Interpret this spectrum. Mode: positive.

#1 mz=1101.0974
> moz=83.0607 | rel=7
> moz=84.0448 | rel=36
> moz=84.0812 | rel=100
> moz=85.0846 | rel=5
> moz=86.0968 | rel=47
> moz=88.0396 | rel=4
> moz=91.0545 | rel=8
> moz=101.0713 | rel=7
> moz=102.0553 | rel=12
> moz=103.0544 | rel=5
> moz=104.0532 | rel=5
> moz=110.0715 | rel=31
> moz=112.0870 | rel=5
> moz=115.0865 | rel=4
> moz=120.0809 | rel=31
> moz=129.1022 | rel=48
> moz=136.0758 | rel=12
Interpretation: Fragments with one fitting formula: 120.0809 C8H10N+, 112.0870 C5H10N3+, 110.0715 C5H8N3+, 103.0544 C8H7+, 102.0553 C4H8NO2+, 101.0713 C4H9N2O+, 91.0545 C7H7+, 86.0968 C5H12N+, 84.0812 C5H10N+, 84.0448 C4H6NO+, 83.0607 C4H7N2+. Often a marker: 120.0809 (phenylalanine immonium), 110.0715 (histidine immonium), 86.0968 (leucine or isoleucine immonium); isomers are possible. No confident formula. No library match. RT 6.1 min.

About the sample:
Species: Golden Syrian hamster
Instrument: Q Exactive Plus
Study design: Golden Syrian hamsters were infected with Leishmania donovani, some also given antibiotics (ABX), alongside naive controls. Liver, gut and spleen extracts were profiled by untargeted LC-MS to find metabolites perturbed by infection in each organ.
Run details: method: C8 column, positive mode, Q Exactive Plus; material: gut; health: infected with Leishmania donovani; treatment: no antibiotics
Title: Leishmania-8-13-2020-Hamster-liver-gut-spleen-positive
